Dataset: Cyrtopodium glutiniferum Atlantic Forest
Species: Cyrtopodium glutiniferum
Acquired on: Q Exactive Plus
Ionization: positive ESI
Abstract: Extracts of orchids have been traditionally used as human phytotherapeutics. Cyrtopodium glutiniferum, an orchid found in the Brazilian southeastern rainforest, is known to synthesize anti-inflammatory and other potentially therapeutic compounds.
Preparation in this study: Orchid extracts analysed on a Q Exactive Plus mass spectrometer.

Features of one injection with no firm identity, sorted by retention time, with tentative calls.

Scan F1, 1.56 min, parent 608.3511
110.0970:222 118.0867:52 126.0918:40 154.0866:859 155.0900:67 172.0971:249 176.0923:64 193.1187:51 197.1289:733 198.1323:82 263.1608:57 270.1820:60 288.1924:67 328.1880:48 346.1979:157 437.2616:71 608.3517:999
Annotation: Fragments with one fitting formula: 172.0971 C8H14NO3+, 154.0866 C8H12NO2+, 118.0867 C5H12NO2+, 110.0970 C7H12N+. Formula: undetermined. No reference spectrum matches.

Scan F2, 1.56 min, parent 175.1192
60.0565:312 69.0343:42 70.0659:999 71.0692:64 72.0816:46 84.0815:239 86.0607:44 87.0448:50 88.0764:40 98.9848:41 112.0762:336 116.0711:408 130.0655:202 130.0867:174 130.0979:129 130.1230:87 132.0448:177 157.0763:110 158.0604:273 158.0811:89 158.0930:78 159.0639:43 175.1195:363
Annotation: Losses from the precursor: CH3NO to 130.0979. [M+H]+ of C6H14N4O2; best candidate, uncertain: Arginine, NC(N)=NCCCC(N)C(=O)O. Confidence 0.51.
Structure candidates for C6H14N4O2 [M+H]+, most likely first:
Arginine, NC(N)=NCCCC(N)C(=O)O: 0.51
other: 0.49

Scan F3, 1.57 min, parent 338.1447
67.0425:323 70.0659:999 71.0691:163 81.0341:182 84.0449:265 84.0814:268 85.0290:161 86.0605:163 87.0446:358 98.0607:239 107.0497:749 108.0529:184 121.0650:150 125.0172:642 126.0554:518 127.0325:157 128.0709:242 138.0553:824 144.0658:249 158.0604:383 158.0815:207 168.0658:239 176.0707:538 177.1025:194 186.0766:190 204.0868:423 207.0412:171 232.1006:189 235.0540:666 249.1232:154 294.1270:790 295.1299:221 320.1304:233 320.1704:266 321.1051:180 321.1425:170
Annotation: Losses from the precursor: C6H12O6 to 158.0815. Fragments with one fitting formula: 138.0553 C7H8NO2+, 126.0554 C6H8NO2+, 107.0497 C7H7O+, 87.0446 C4H7O2+, 70.0659 C4H8N+. Commonly read as 70.0659 (proline immonium), though other structures fit. Formula: undetermined. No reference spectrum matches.

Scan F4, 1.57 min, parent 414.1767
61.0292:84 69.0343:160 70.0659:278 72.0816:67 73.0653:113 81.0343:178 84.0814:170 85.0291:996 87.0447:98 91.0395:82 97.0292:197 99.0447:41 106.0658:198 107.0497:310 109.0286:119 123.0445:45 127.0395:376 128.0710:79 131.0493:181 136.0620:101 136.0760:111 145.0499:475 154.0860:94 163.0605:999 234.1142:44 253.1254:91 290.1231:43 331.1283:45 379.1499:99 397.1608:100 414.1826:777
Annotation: Fragments with one fitting formula: 127.0395 C6H7O3+, 107.0497 C7H7O+, 106.0658 C7H8N+, 85.0291 C4H5O2+, 70.0659 C4H8N+. Commonly read as 70.0659 (proline immonium), though other structures fit. Formula candidates: C19H28NO9+ (score 0.69, explains 83%). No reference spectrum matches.

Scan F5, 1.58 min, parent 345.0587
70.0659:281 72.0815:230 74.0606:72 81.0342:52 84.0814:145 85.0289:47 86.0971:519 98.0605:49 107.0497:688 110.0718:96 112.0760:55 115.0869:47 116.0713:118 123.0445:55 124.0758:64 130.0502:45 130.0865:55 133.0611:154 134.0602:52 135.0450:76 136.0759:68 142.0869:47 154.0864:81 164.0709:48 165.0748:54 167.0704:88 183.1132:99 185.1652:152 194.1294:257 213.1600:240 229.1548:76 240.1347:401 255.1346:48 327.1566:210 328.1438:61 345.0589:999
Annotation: Fragments with one fitting formula: 107.0497 C7H7O+, 86.0971 C5H12N+, 84.0814 C5H10N+, 72.0815 C4H10N+, 70.0659 C4H8N+. Commonly read as 86.0971 (leucine or isoleucine immonium), 84.0814 (lysine or pipecolate immonium), 70.0659 (proline immonium), though other structures fit. Formula: undetermined. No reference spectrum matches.

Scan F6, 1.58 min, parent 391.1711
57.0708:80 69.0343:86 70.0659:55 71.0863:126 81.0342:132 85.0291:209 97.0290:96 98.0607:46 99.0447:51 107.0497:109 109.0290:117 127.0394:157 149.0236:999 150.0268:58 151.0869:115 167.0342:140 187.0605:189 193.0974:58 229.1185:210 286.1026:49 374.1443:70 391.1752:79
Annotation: Losses from the precursor: C6H10O5 to 229.1185. Fragments with one fitting formula: 149.0236 C8H5O3+, 127.0394 C6H7O3+, 85.0291 C4H5O2+, 81.0342 C5H5O+, 71.0863 C5H11+. Commonly read as 149.0236 (phthalate), though other structures fit. Formula candidates: C16H27N2O9+ (score 0.90, explains 89%). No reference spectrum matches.

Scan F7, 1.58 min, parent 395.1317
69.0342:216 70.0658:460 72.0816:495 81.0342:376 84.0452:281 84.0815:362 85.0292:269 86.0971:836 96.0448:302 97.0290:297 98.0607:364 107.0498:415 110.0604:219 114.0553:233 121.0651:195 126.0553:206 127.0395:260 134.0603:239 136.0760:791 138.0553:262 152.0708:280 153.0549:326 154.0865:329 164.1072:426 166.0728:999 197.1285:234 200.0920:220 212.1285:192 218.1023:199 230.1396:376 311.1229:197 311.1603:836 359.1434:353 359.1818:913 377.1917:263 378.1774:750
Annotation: Fragments with one fitting formula: 166.0728 C6H8N5O+, 164.1072 C10H14NO+, 136.0760 C8H10NO+, 86.0971 C5H12N+, 70.0658 C4H8N+. Commonly read as 136.0760 (tyrosine immonium), 86.0971 (leucine or isoleucine immonium), 70.0658 (proline immonium), though other structures fit. Formula: undetermined. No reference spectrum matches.

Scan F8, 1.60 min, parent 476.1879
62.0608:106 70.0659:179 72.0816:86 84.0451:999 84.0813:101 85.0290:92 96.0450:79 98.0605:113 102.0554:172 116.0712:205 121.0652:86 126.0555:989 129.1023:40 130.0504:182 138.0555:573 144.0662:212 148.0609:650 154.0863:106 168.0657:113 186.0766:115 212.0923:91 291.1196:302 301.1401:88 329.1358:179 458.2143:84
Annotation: [M+H]+ of C19H29N3O11; probably (anNAM)-Ae, CC(=O)NC1C2OCC(O2)C(O)C1OC(C)C(=O)NC(C)C(=O)NC(CCC(=O)O)C(=O)O or a near isomer. Class: Carboxylic acids and derivatives. Confidence 0.90.
Structure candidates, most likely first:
(anNAM)-Ae, CC(=O)NC1C2OCC(O2)C(O)C1OC(C)C(=O)NC(C)C(=O)NC(CCC(=O)O)C(=O)O as [M+H]+: 0.27
CC(=O)NC1C(O)OC(CO)C(O)C1OC(C)C(=O)NC(C)C(=O)NC(CCC(=O)O)C(=O)O as [M+H-H2O]+: 0.16
other: 0.57

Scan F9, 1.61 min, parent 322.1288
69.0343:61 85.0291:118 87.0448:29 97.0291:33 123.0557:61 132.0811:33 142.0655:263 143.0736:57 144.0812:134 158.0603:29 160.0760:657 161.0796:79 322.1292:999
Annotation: Losses from the precursor: C6H10O5 to 160.0760, C6H12O6 to 142.0655. Likely formula C16H19NO6 ([M+H]+, ion C16H20NO6+). Confidence 0.87.

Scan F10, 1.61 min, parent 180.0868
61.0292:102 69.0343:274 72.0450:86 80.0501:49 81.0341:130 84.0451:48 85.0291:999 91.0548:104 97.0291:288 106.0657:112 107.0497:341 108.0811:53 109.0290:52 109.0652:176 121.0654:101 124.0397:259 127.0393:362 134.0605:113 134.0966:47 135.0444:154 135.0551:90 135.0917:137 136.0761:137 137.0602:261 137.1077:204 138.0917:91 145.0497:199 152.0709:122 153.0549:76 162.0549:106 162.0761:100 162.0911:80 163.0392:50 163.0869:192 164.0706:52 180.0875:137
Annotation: Losses from the precursor: H2O to 162.0761, H2O + NH3 to 145.0497. Ion formula C6H14NO5+; adduct and structure open.

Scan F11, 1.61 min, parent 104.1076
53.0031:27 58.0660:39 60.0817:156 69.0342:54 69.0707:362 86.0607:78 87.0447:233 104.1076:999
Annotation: Losses from the precursor: H2O + NH3 to 69.0707, C2H6O to 58.0660. Formula: undetermined. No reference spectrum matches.

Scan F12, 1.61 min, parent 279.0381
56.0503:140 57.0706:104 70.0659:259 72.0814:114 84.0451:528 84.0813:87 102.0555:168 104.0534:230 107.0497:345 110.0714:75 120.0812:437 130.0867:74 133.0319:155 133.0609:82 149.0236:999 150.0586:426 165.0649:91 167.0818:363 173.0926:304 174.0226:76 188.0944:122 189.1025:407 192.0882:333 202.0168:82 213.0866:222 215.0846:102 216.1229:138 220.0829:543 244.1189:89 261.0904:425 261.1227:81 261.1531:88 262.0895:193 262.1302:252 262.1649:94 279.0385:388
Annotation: Fragments with one fitting formula: 167.0818 C8H11N2O2+, 149.0236 C8H5O3+, 102.0555 C4H8NO2+, 84.0451 C4H6NO+, 70.0659 C4H8N+. Commonly read as 149.0236 (phthalate), 84.0451 (glutamate or glutamine fragment), 70.0659 (proline immonium), though other structures fit. Formula: undetermined. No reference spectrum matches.

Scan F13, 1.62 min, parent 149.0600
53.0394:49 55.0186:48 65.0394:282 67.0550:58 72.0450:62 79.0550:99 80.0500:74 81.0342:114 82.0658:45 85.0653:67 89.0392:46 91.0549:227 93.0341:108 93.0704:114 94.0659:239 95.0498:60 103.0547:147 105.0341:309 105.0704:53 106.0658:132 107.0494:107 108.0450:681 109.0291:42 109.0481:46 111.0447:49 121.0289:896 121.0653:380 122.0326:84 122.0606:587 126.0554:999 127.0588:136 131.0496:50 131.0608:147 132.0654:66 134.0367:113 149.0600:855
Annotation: Losses from the precursor: CO to 121.0653, C2H4 to 121.0289, C2H2O to 107.0494, CH2O2 to 103.0547. Ion formula probably C9H9O2+.

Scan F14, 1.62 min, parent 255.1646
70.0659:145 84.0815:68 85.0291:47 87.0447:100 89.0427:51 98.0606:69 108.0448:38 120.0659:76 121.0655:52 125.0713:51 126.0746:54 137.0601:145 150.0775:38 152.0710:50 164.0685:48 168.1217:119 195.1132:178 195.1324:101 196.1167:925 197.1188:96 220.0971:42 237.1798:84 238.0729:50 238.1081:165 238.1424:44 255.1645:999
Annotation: Ion formula probably C11H20N5O2+. What was isolated is the M+1 isotope of that ion.

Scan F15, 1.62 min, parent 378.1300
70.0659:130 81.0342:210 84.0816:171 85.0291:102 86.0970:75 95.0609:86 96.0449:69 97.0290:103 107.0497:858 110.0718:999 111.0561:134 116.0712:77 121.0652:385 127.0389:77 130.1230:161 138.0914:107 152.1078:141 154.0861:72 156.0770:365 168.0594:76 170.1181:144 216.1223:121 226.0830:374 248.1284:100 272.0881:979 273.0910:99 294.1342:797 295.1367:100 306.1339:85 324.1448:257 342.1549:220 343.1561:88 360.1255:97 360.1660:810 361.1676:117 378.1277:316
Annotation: Likely formula C17H19N3O7 ([M+H]+, ion C17H20N3O7+). Confidence 0.87.

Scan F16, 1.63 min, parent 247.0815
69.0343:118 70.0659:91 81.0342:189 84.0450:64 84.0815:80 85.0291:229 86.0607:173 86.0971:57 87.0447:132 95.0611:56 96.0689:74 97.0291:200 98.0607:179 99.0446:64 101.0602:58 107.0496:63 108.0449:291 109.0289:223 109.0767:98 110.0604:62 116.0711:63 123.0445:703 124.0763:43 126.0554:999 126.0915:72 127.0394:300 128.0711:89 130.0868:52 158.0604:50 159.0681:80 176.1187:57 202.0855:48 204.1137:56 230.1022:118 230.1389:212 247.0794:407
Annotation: Losses from the precursor: C6H10O5 to 85.0291. Fragments with one fitting formula: 127.0394 C6H7O3+, 126.0554 C6H8NO2+, 123.0445 C7H7O2+, 108.0449 C6H6NO+, 85.0291 C4H5O2+. Formula: undetermined. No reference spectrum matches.
